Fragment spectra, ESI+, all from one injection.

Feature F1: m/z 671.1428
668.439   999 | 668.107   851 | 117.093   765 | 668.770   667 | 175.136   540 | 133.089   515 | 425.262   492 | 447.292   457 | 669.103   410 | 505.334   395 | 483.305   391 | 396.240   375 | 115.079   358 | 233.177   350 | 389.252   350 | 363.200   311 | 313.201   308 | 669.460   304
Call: Fragments with one fitting formula: 117.093 C6H13O2+. No formula scored well. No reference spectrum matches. Eluted at 588 s.

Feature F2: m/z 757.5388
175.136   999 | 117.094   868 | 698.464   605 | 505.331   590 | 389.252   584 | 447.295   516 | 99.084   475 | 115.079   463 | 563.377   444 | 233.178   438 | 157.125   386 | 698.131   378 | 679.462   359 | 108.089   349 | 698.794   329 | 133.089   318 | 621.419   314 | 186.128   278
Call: Neutral losses: C3H9N to 698.464. Fragments with one fitting formula: 157.125 C9H17O2+. No formula scored well. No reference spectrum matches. Eluted at 561 s.

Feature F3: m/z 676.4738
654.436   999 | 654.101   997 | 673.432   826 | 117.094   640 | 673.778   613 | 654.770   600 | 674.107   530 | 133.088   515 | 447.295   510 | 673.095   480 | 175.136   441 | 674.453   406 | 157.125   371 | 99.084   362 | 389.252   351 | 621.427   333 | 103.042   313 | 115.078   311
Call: Fragments with one fitting formula: 157.125 C9H17O2+. No formula scored well. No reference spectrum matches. Eluted at 566 s.

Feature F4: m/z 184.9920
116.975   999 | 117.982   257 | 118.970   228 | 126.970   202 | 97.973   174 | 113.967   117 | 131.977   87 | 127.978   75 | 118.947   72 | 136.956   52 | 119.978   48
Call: Reads as inorganic or metal-containing ion. Eluted at 743 s.

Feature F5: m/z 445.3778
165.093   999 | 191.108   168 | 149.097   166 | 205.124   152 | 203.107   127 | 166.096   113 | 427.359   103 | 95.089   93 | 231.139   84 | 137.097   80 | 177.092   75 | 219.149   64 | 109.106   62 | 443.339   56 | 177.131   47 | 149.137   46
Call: Ranked ion formulas (unconfirmed): C28H49N2O2+ (66% of fragment height). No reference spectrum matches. Eluted at 502 s.

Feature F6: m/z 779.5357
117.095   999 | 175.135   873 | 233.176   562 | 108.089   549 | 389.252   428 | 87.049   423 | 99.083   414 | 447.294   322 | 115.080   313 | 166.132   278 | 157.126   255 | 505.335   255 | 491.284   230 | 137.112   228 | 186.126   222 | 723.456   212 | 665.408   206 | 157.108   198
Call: No formula scored well. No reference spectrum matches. Eluted at 536 s.

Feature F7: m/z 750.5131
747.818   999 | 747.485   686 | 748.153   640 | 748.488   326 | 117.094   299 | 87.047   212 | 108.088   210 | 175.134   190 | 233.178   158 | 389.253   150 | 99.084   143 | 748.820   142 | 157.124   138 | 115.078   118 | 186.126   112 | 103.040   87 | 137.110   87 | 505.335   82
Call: Fragments with one fitting formula: 157.124 C9H17O2+, 137.110 C8H13N2+. No formula scored well. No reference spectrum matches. Eluted at 526 s.

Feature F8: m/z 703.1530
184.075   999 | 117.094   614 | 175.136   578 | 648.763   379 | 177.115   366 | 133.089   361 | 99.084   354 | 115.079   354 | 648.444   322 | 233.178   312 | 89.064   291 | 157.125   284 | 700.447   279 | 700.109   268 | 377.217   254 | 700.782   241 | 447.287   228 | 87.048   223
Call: Reads as siloxane background ion. A better scan would help confirm this. Eluted at 569 s.

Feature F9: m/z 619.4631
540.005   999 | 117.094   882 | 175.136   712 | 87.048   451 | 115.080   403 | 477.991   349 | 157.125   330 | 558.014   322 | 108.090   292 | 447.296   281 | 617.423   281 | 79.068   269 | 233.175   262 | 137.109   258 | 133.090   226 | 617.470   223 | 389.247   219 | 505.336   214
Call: Fragments with one fitting formula: 137.109 C8H13N2+. No formula scored well. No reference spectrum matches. Eluted at 518 s.

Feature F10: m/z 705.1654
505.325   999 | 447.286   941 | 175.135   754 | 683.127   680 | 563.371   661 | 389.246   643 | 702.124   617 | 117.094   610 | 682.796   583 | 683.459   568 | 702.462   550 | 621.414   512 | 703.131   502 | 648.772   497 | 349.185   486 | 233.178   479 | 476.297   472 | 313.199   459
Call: No formula scored well. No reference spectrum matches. Eluted at 598 s.

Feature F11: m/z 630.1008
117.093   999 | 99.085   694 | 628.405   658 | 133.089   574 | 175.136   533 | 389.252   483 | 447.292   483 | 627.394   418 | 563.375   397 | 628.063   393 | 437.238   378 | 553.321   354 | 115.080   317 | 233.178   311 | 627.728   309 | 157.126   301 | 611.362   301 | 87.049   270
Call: Reads as siloxane background ion. A better scan would help confirm this. Eluted at 541 s.

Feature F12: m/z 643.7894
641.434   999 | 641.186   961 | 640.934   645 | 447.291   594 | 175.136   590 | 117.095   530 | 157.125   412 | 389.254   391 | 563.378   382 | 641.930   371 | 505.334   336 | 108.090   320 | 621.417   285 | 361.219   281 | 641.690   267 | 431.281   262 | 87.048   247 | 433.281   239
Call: Fragments with one fitting formula: 157.125 C9H17O2+. No formula scored well. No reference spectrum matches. Eluted at 624 s.

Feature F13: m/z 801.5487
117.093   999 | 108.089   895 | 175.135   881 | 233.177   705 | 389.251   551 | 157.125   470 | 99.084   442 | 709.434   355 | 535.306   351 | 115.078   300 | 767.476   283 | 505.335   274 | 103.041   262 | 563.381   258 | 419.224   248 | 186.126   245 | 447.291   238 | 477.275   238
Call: Fragments with one fitting formula: 157.125 C9H17O2+, 117.093 C6H13O2+. No formula scored well. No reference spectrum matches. Eluted at 534 s.

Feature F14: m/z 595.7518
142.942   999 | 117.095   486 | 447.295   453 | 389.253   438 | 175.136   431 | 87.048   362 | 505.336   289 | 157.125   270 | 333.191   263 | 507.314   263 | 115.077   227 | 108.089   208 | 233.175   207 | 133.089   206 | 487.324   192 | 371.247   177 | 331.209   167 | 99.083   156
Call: Fragments with one fitting formula: 157.125 C9H17O2+, 115.077 C6H11O2+. No formula scored well. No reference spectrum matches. Eluted at 574 s.

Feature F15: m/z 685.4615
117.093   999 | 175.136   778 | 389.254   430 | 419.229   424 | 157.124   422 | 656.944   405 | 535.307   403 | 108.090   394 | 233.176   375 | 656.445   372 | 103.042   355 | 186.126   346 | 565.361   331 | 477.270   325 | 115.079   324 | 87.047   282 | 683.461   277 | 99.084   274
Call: Fragments with one fitting formula: 117.093 C6H13O2+. No formula scored well. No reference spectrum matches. Eluted at 493 s.

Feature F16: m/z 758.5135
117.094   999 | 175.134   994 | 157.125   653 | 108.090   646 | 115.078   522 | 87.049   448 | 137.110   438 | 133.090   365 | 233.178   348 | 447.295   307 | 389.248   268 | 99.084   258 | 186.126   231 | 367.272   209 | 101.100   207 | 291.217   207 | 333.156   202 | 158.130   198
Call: Fragments with one fitting formula: 157.125 C9H17O2+. No formula scored well. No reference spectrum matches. Eluted at 499 s.

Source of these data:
Organism: Mus musculus
Mass spectrometer: impact
Health: Chagas disease (infected)
Treatment: Trypanosoma cruzi infection (CL+Luc)
Time: day 3 post-infection
Extract: 50% methanol
Infection phase: post
Latitude and longitude as deposited: 32.84 N, 117.26 W
Method: LC-MS C18 positive ESI, maXis Impact
Material: feces
Keywords: Chagas, fecal, Trypanosoma cruzi
Repository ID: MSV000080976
